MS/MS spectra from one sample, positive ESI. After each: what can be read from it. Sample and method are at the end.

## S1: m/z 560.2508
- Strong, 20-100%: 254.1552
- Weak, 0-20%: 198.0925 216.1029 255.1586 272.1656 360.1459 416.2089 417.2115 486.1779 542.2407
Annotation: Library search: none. Tentative formulas, best first: C27H39NNaO10+, score 0.48. Neutral losses: H2O to 542.2407. Eluted at 5.1 min.

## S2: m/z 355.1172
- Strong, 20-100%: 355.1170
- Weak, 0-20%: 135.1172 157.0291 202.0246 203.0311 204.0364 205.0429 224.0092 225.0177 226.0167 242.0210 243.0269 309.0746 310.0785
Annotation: [M+Na]+ of C18H20O6; best candidate, uncertain: CCOC(C)(C)C(O)COc1c2occc2cc2ccc(=O)oc12. Likely class: Coumarins and derivatives. (p = 0.62). Eluted at 5.2 min.
Fragment ions: 135.1172 C10H15+ | 203.0311 C9H8NaO4+ | 225.0177 C11H6NaO4+ | 242.0210 C11H7NaO5+• | 243.0269 C11H8NaO5+ | 309.0746 C16H14NaO5+ (C2H6O lost) | 355.1170 C18H20NaO6+ precursor
Candidates for C18H20O6 [M+Na]+, with the chance of each: CCOC(C)(C)C(O)COc1c2occc2cc2ccc(=O)oc12, p=0.62 | not listed, p=0.38

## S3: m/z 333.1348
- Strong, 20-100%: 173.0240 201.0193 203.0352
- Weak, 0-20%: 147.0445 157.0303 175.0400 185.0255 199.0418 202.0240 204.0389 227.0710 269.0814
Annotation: Likely CCOC(C)(C)C(O)COc1c2occc2cc2ccc(=O)oc12 (C18H20O6, [M+H]+). Likely class: Coumarins and derivatives. (p = 0.71). Eluted at 5.2 min.
Fragment ions: 147.0445 C9H7O2+ | 175.0400 C10H7O3+ | 203.0352 C11H7O4+ from *Oc1c2occc2cc2ccc(=O)oc12 | 227.0710 C14H11O3+ | 269.0814 C16H13O4+ (C2H8O2 lost)
Candidates for C18H20O6 [M+H]+, with the chance of each: CCOC(C)(C)C(O)COc1c2occc2cc2ccc(=O)oc12, p=0.71 | CCOC(COc1c2occc2cc2ccc(=O)oc12)C(C)(C)O (in silico), p=0.03 | not listed, p=0.26

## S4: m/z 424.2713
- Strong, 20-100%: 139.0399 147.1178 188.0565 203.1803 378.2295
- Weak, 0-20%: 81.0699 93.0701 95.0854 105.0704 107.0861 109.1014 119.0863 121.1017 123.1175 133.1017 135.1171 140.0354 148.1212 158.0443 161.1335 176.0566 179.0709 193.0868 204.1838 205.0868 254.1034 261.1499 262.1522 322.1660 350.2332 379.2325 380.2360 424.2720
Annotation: C23H38NO6+; most likely C23H37NO6 as [M+H]+. No structure assigned. (p = 0.70). Eluted at 5.1 min.
Fragment ions: 81.0699 C6H9+ | 93.0701 C7H9+ | 95.0854 C7H11+ | 105.0704 C8H9+ | 107.0861 C8H11+ | 109.1014 C8H13+ | 119.0863 C9H11+ | 121.1017 C9H13+ | 123.1175 C9H15+ | 133.1017 C10H13+ | 135.1171 C10H15+ | 139.0399 C7H7O3+ | 140.0354 C6H6NO3+ | 147.1178 C11H15+ | 158.0443 C6H8NO4+ | 161.1335 C12H17+ | 176.0566 C6H10NO5+ | 179.0709 C10H11O3+ | 188.0565 C7H10NO5+ | 193.0868 C11H13O3+ | 203.1803 C15H23+ | 205.0868 C12H13O3+ | 254.1034 C12H16NO5+ | 261.1499 C16H21O3+ | 322.1660 C17H24NO5+ | 350.2332 C20H32NO4+ (C3H6O2 lost) | 378.2295 C21H32NO5+ (C2H6O lost) | 424.2720 C23H38NO6+ precursor

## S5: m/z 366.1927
- Strong, 20-100%: 135.1176
- Weak, 0-20%: 93.0706 107.0859 136.1211 231.0300 233.0458 310.1302 366.1915
Annotation: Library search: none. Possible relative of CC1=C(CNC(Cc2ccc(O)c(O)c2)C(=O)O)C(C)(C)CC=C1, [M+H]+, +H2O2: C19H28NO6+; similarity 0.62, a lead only. Tentative formulas, best first: C19H28NO6+, score 0.36. Neutral losses: C4H8 to 310.1302. By mass alone: 135.1176 C10H15+, 107.0859 C8H11+, 93.0706 C7H9+. Eluted at 4.9 min.

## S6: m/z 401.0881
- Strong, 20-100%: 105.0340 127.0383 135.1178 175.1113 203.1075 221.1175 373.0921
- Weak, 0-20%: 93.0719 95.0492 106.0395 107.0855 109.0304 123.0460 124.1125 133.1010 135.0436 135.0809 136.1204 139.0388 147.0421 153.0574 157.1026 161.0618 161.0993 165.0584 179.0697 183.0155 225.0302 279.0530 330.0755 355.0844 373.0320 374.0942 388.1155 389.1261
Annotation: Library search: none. Formula: undetermined. Neutral losses: CO to 373.0921, CH2O2 to 355.0844. By mass alone: 157.1026 C12H13+, 135.1178 C10H15+, 124.1125 C8H14N+, 107.0855 C8H11+. Eluted at 5.4 min.

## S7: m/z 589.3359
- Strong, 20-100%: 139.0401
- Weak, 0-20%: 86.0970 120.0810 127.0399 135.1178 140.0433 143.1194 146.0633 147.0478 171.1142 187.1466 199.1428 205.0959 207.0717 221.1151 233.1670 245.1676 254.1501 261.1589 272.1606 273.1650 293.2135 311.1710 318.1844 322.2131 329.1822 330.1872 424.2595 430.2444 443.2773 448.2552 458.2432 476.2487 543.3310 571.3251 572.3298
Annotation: C29H45N6O7+; most likely C29H44N6O7 as [M+H]+. No structure assigned. Likely class: Carboxylic acids and derivatives. This scan alone may not settle the call. (p = 0.92). Eluted at 4.9 min.
Fragment ions: 86.0970 C5H12N+ | 120.0810 C8H10N+ | 127.0399 C6H7O3+ | 135.1178 C10H15+ | 139.0401 C7H7O3+ | 143.1194 C7H15N2O+ | 171.1142 C8H15N2O2+ | 233.1670 C14H21N2O+ | 245.1676 C15H21N2O+ | 254.1501 C12H20N3O3+ | 272.1606 C12H22N3O4+ | 273.1650 C21H21+ | 293.2135 C18H29O3+ | 311.1710 C14H23N4O4+ | 322.2131 C17H28N3O3+ | 329.1822 C14H25N4O5+ | 448.2552 C22H34N5O5+ | 543.3310 C28H43N6O5+ (CH2O2 lost) | 571.3251 C29H43N6O6+ (H2O lost)

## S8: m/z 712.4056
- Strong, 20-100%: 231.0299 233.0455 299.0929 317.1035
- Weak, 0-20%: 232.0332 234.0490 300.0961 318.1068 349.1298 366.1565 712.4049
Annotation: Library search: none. Tentative formulas, best first: C33H63NO13P+, score 0.12. Eluted at 4.9 min.

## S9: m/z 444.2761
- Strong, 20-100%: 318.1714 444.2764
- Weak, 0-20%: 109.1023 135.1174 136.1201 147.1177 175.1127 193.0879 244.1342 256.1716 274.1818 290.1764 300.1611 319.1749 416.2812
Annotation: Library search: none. Tentative formulas, best first: C26H38NO5+, score 0.55. If C26H38NO5+: peaks explained: 416.2812 C25H38NO4+, 318.1714 C18H24NO4+, 300.1611 C18H22NO3+, 290.1764 C17H24NO3+, 274.1818 C17H24NO2+, 256.1716 C17H22NO+, 244.1342 C15H18NO2+, 193.0879 C11H13O3+, 175.1127 C12H15O+, 147.1177 C11H15+, 135.1174 C10H15+, 109.1023 C8H13+. Eluted at 5.6 min.

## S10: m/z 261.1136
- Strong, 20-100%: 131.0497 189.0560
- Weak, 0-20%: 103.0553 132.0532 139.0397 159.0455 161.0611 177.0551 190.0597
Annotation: Tentatively Isomeranzin, COc1ccc2ccc(=O)oc2c1CC(=O)C(C)C or a related isomer (C15H16O4, [M+H]+). Likely class: Coumarins and derivatives. (p = 0.55). Eluted at 5.0 min.
Fragment ions: 103.0553 C8H7+ | 131.0497 C9H7O+ | 139.0397 C7H7O3+ | 159.0455 C10H7O2+ | 161.0611 C10H9O2+ | 177.0551 C10H9O3+ (C5H8O lost) | 189.0560 C11H9O3+ (C4H8O lost)
Candidates, with the chance of each: Meranzin, COc1ccc2ccc(=O)oc2c1CC(O)C(C)(C)O as [M+H-H2O]+, p=0.13 | Isomeranzin, COc1ccc2ccc(=O)oc2c1CC(=O)C(C)C as [M+H]+, p=0.09 | Meranzin, COc1ccc2ccc(=O)oc2c1CC1OC1(C)C as [M+H]+, p=0.08 | not listed, p=0.70

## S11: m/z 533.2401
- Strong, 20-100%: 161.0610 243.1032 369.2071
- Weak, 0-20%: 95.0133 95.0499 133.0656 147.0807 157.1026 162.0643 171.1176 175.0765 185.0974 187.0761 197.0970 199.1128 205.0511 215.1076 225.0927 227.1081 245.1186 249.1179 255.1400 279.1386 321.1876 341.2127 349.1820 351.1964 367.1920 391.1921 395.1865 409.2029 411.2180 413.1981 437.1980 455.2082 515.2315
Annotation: Tentatively Nomilinic acid, CC(=O)OC(CC(=O)O)C1(C)C(C(C)(C)O)CC(=O)C2(C)C1CCC1(C)C(c3ccoc3)OC(=O)C3OC312 or a related isomer (C28H36O10, [M+H]+). (p = 0.51). Eluted at 5.2 min.
Fragment ions: 95.0133 C5H3O2+ | 95.0499 C6H7O+ | 133.0656 C9H9O+ | 147.0807 C10H11O+ | 157.1026 C12H13+ | 161.0610 C10H9O2+ | 171.1176 C13H15+ | 175.0765 C11H11O2+ | 185.0974 C13H13O+ | 187.0761 C12H11O2+ | 197.0970 C14H13O+ | 199.1128 C14H15O+ | 205.0511 C11H9O4+ | 215.1076 C14H15O2+ | 225.0927 C15H13O2+ | 227.1081 C15H15O2+ | 243.1032 C15H15O3+ | 245.1186 C15H17O3+ | 255.1400 C17H19O2+ | 279.1386 C19H19O2+ | 321.1876 C22H25O2+ | 341.2127 C22H29O3+ | 349.1820 C23H25O3+ | 351.1964 C23H27O3+ | 367.1920 C23H27O4+ | 369.2071 C23H29O4+ | 391.1921 C25H27O4+ | 395.1865 C24H27O5+ | 409.2029 C25H29O5+ | 411.2180 C25H31O5+ | 413.1981 C24H29O6+ | 437.1980 C26H29O6+ (C2H8O4 lost) | 455.2082 C26H31O7+ (C2H6O3 lost) | 515.2315 C28H35O9+ (H2O lost)
Candidates for C28H36O10 [M+H]+, with the chance of each: Nomilinic acid, CC(=O)OC(CC(=O)O)C1(C)C(C(C)(C)O)CC(=O)C2(C)C1CCC1(C)C(c3ccoc3)OC(=O)C3OC312, p=0.30 | CC(=O)OC(C)(C)C1C(=O)CC2(C)C(CCC3(C)C(c4ccoc4)OC(=O)C4OC432)C1(C)C(O)CC(=O)O, p=0.06 | CC(=O)OC1CC2C(C)(C)OC(=O)CC(O)C2(C)C2C(O)CC3(C)C(c4ccoc4)OC(=O)C4OC43C12C, p=0.05 | not listed, p=0.59

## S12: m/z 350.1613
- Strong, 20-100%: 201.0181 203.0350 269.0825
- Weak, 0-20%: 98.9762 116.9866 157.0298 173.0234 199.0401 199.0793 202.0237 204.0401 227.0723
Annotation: [M+NH4]+ of C18H20O6; best candidate, uncertain: CCOC(C)(C)C(O)COc1c2occc2cc2ccc(=O)oc12. Likely class: Coumarins and derivatives. (p = 0.55). Eluted at 5.2 min.
Fragment ions: 203.0350 C11H7O4+ | 269.0825 C16H13O4+ (C2H11NO2 lost)
Candidates for C18H20O6 [M+NH4]+, with the chance of each: CCOC(C)(C)C(O)COc1c2occc2cc2ccc(=O)oc12, p=0.55 | not listed, p=0.45

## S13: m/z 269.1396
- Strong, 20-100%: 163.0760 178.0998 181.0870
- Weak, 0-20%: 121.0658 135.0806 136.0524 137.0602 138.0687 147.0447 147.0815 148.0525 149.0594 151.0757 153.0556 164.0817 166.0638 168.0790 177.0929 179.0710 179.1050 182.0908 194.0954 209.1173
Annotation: [M+H]+ of C14H20O5; best candidate, uncertain: 3-(3,4,5-trimethoxyphenyl)propyl acetate, COc1cc(CCCOC(C)=O)cc(OC)c1OC. (p = 0.61). Eluted at 5.0 min.
Fragment ions: 121.0658 C8H9O+ | 135.0806 C9H11O+ | 137.0602 C8H9O2+ | 147.0447 C9H7O2+ | 147.0815 C10H11O+ | 148.0525 C9H8O2+• | 149.0594 C9H9O2+ | 151.0757 C9H11O2+ | 153.0556 C8H9O3+ | 163.0760 C10H11O2+ | 177.0929 C11H13O2+ (C3H8O3 lost) | 178.0998 C11H14O2+• | 179.0710 C10H11O3+ (C4H10O2 lost) | 181.0870 C10H13O3+ (C4H8O2 lost) | 194.0954 C11H14O3+• | 209.1173 C12H17O3+ (C2H4O2 lost)
Candidates for C14H20O5 [M+H]+, with the chance of each: 3-(3,4,5-trimethoxyphenyl)propyl acetate, COc1cc(CCCOC(C)=O)cc(OC)c1OC, p=0.61 | CCC(OC(C)=O)c1cc(OC)c(OC)c(OC)c1, p=0.03 | not listed, p=0.36

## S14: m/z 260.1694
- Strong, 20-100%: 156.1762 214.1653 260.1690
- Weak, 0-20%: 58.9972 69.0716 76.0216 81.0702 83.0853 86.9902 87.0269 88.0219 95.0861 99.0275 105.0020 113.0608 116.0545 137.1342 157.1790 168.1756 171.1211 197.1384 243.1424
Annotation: [M+H]+ of C13H25NO2S; best candidate, uncertain: 2-nonyl-1,3-thiazolidine-4-carboxylic acid, CCCCCCCCCC1NC(C(=O)O)CS1. Likely class: Carboxylic acids and derivatives. (p = 0.55). Eluted at 5.2 min.
Fragment ions: 76.0216 C2H6NS+ | 81.0702 C6H9+ | 83.0853 C6H11+ | 86.9902 C3H3OS+ | 87.0269 C4H7S+ | 88.0219 C3H6NS+ | 95.0861 C7H11+ | 99.0275 C5H7S+ | 105.0020 C3H5O2S+ | 113.0608 C6H9O2+ | 116.0545 C5H10NS+ | 137.1342 C10H17+ | 156.1762 C10H22N+ | 168.1756 C11H22N+ (C2H4O2S lost) | 171.1211 C10H19S+ (C3H7NO2 lost) | 243.1424 C13H23O2S+ (NH3 lost) | 260.1690 C13H26NO2S+ precursor
Candidates for C13H25NO2S [M+H]+, with the chance of each: 2-nonyl-1,3-thiazolidine-4-carboxylic acid, CCCCCCCCCC1NC(C(=O)O)CS1, p=0.55 | not listed, p=0.45

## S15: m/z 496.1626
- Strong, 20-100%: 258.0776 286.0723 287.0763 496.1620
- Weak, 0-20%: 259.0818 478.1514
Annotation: C26H26NO9+; most likely C26H25NO9 as [M+H]+. No structure assigned. (p = 0.78). Eluted at 5.6 min.
Fragment ions: 258.0776 C14H12NO4+ | 286.0723 C15H12NO5+ | 478.1514 C26H24NO8+ (H2O lost) | 496.1620 C26H26NO9+ precursor
Candidates for C26H25NO9 [M+H]+, with the chance of each: COc1cc(O)c2c(=O)c3ccc4c(c3n(C)c2c1)OC(CO)C(c1cc(OC)c(O)c(OC)c1)O4 (in silico), p=0.14 | not listed, p=0.86

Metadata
Source given for the study: food metagenome
Instrument: maXis
Preparation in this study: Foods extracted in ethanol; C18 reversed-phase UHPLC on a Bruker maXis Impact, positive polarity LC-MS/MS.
Material: food
Method: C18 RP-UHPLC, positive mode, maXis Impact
Dose: 1x dilution
Extract: ethanol
Data set: FOOD Project - Plate 1
Tags: Global FoodOmics, plate_1, simple and complex
